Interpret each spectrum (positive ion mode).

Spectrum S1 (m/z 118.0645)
- large (above 25% of base peak): 118.0642, 91.0534 [C7H7+], 72.0801
- small (below 25%): 85.9624, 84.9590, 65.0380 [C5H5+], 56.9643, 55.0538
Interpretation: Ion formula probably C8H8N+. tR 6.5 min.

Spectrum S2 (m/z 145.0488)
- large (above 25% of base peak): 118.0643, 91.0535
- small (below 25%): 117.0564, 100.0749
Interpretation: Ion formula probably C6H9O4+. A better scan would help confirm this. Some main peaks are unassigned, so the spectrum may be mixed. tR 6.5 min.

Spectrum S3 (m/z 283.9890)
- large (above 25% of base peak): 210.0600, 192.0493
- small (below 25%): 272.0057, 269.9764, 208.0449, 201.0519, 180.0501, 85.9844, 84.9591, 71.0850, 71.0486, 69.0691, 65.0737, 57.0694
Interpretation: Low-mass fragments fit 71.0850 C5H11+, 71.0486 C4H7O+, 69.0691 C5H9+, 57.0694 C4H9+. No confident formula. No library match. tR 6.5 min.

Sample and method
Source: Homo sapiens
Instrument: Orbitrap Fusion Lumos
Preparation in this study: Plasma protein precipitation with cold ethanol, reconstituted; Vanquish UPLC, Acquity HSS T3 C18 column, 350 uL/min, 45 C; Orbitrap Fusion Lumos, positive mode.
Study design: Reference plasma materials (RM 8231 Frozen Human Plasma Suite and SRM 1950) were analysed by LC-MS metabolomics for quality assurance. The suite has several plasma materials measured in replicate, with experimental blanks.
Run details: material: plasma (NIST RM 8231 suite); extract: cold ethanol protein precipitation; method: C18 HSS T3, positive mode; group: suite 2 material A
Title: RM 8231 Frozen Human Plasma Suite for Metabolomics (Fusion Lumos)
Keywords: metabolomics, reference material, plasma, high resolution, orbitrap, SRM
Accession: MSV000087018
